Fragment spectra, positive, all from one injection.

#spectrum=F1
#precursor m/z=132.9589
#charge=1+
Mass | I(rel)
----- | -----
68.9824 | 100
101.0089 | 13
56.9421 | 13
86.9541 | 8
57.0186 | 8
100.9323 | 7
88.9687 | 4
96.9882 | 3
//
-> Reads as inorganic or metal-containing ion. Observed at 419 s.

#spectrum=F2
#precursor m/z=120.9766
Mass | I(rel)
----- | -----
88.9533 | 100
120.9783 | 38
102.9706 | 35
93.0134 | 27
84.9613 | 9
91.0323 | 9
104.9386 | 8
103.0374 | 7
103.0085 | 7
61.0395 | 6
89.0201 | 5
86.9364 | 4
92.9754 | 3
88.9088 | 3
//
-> Reads as inorganic or metal-containing ion. Observed at 447 s.

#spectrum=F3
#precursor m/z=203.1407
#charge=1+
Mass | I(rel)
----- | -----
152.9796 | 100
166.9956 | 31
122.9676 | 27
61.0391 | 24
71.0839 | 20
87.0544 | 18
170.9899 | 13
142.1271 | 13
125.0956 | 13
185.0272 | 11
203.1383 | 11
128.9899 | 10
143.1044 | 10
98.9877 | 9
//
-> Tentative composition C9H19N2O3+. This scan alone may not settle the call. Some main peaks are unassigned, so the spectrum may be mixed. Observed at 455 s.

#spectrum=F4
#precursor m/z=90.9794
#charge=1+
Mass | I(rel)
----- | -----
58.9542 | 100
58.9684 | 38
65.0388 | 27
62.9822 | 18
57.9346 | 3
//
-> Reads as inorganic or metal-containing ion. Observed at 427 s.

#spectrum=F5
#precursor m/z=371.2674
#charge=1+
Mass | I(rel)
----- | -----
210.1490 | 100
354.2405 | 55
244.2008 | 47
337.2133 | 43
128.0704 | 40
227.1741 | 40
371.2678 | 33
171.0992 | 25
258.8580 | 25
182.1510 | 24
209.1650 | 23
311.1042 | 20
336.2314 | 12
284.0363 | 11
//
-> Tentative composition C18H35N4O4+. Observed at 428 s.

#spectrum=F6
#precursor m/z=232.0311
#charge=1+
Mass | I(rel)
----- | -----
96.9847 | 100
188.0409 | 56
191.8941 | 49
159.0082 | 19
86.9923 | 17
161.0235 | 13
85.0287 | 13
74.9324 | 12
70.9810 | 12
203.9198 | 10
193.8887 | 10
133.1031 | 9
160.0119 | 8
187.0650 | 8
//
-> Precursor loses CO2 to 188.0409. Observed at 428 s.

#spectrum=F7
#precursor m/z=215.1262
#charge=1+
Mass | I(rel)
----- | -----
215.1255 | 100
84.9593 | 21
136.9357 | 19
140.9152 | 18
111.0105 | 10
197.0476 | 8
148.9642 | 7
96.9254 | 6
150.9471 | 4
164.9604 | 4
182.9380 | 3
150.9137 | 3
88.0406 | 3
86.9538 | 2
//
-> Tentative composition C9H20NaO4+. Another ion of the same compound would help confirm this. Observed at 454 s.

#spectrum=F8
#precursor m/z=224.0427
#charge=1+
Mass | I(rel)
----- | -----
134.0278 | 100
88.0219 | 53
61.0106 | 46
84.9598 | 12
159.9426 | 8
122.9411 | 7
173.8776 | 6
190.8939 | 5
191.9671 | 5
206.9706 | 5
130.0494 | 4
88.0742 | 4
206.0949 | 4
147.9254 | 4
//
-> Tentative composition C7H14NO3S2+. This spectrum alone may not be enough to confirm it. Observed at 429 s.
Structure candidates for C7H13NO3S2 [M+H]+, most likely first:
- 2-acetamido-3-(methylsulfanylmethylsulfanyl)propanoic acid, CSCSCC(NC(C)=O)C(=O)O: 0.47
- not listed: 0.53
Peak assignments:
- m/z 61.0106 C2H5S+
- m/z 88.0219 C3H6NS+
- m/z 130.0494 C5H8NO3+ (C2H6S2 lost)
- m/z 134.0278 C4H8NO2S+ (C3H6OS lost)

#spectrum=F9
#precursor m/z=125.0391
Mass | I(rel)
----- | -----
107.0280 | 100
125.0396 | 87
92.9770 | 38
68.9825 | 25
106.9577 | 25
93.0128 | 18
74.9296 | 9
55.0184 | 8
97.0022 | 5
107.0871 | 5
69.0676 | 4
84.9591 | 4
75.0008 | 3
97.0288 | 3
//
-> Likely aluminium adduct ion: AlC2H10O4+. Observed at 417 s.

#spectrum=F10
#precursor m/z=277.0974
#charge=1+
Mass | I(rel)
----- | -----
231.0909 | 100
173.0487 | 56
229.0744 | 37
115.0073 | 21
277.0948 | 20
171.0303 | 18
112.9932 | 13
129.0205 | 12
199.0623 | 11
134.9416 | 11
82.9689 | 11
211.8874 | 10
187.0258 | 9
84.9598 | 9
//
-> Likely calcium adduct ion: CaC10H21O6+. Observed at 456 s.

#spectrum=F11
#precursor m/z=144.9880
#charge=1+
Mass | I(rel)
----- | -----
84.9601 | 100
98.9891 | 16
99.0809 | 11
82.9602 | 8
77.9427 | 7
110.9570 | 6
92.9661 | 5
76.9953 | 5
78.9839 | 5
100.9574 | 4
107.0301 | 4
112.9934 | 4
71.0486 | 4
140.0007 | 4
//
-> Reads as inorganic or metal-containing ion. Observed at 414 s.

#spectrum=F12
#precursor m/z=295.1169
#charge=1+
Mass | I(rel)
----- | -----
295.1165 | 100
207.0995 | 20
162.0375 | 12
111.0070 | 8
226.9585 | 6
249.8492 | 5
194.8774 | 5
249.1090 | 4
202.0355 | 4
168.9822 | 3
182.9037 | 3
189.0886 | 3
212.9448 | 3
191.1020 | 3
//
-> Tentative composition C13H20NaO6+. Observed at 422 s.

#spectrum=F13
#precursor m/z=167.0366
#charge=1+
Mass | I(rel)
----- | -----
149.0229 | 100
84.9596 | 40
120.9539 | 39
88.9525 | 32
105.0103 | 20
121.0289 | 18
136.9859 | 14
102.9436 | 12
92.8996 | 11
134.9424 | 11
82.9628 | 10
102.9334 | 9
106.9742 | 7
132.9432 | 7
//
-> Reads as inorganic or metal-containing ion. Observed at 414 s.

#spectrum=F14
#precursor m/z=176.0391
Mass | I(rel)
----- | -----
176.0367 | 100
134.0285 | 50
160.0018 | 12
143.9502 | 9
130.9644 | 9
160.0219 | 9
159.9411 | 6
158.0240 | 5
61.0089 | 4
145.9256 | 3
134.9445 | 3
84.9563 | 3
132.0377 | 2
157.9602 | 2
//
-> Tentative composition C6H10NO3S+. This scan alone may not settle the call. Observed at 428 s.

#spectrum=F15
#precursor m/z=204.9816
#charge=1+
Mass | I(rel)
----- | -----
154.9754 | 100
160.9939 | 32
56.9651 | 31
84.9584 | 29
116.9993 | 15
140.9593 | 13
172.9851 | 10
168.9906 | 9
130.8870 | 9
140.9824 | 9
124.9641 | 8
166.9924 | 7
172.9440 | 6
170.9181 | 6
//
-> Reads as inorganic or metal-containing ion. Observed at 409 s.

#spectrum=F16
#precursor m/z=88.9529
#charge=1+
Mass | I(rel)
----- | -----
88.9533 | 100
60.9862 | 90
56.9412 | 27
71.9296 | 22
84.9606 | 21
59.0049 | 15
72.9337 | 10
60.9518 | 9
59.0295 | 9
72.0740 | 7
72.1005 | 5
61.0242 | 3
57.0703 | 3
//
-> Reads as inorganic or metal-containing ion. Observed at 434 s.

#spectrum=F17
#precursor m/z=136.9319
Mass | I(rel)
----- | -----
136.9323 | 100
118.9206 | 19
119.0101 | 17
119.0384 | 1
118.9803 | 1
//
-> Reads as inorganic or metal-containing ion. This scan alone may not settle the call. Observed at 407 s.

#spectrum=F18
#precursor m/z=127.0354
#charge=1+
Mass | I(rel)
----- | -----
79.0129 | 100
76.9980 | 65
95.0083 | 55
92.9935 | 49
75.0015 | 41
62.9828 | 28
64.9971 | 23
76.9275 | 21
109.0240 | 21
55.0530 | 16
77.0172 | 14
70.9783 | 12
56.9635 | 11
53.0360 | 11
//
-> Likely magnesium adduct ion: MgC3H7N2O2+. Observed at 411 s.

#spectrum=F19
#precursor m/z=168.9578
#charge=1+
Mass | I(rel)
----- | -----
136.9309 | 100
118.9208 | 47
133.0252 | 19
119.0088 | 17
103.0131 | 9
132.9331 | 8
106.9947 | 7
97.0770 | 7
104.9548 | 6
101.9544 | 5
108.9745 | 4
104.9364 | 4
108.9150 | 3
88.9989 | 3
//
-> Reads as inorganic or metal-containing ion. Observed at 413 s.

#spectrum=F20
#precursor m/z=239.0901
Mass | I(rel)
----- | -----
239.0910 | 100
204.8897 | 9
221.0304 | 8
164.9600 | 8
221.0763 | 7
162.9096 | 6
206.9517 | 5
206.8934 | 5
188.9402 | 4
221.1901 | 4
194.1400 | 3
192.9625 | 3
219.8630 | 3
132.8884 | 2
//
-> Unassigned. Observed at 431 s.

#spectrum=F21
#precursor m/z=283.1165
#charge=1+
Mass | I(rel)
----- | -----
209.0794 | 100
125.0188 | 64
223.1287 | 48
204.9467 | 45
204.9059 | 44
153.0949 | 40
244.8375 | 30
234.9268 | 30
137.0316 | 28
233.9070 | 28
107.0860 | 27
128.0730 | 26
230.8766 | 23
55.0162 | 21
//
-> Tentative composition C12H20NaO6+. Some main peaks are unassigned, so the spectrum may be mixed. Observed at 449 s.

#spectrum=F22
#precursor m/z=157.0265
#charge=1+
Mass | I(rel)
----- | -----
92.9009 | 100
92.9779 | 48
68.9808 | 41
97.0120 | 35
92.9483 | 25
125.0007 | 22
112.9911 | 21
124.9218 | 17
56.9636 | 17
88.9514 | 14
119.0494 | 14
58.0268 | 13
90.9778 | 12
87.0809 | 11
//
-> Precursor loses CH4O to 125.0007. Observed at 457 s.

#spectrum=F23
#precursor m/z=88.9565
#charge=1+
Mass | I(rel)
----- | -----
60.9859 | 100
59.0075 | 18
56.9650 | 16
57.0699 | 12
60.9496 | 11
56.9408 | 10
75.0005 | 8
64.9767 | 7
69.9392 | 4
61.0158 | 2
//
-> Reads as inorganic or metal-containing ion. Observed at 448 s.

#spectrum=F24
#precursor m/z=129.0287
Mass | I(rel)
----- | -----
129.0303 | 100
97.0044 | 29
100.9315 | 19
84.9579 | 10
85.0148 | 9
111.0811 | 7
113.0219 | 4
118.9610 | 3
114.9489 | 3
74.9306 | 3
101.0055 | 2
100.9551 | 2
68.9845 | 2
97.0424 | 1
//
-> Reads as inorganic or metal-containing ion. This scan alone may not settle the call. Observed at 432 s.

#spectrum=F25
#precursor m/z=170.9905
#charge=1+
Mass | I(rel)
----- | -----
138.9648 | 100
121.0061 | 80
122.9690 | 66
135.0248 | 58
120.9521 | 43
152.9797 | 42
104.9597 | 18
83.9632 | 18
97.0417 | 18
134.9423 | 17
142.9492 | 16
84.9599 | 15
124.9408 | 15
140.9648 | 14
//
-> Reads as inorganic or metal-containing ion. Observed at 417 s.

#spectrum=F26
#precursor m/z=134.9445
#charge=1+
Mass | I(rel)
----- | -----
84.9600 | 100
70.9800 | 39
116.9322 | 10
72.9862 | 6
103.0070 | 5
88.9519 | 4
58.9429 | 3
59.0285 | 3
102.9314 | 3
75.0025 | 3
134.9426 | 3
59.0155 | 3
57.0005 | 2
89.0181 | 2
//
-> Reads as inorganic or metal-containing ion. Observed at 412 s.

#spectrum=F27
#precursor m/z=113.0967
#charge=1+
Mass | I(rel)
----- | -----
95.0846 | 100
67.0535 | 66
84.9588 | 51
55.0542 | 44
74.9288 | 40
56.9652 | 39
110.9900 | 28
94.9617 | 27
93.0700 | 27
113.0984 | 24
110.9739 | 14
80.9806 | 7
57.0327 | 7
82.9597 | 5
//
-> Likely formula C7H12O ([M+H]+, ion C7H13O+). Observed at 444 s.

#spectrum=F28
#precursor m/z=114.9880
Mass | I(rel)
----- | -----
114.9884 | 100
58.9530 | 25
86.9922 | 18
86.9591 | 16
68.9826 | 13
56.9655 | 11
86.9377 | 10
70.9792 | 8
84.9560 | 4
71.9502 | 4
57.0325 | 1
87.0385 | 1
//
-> Reads as inorganic or metal-containing ion. Observed at 456 s.

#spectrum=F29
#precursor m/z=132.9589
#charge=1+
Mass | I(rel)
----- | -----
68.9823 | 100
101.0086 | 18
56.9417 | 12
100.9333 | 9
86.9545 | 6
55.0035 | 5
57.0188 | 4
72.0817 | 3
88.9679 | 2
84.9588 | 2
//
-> Reads as inorganic or metal-containing ion. Observed at 450 s.

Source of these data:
Species: Mus musculus
MS platform: 6545 Q-TOF LC/MS
Extract: chloroform-methanol-water (1:3:1)
Treatment: ARDS, sham treatment
Material: bronchoalveolar lavage fluid
Health: ARDS
Latitude and longitude as deposited: 40.00 N, 83.02 W
Project: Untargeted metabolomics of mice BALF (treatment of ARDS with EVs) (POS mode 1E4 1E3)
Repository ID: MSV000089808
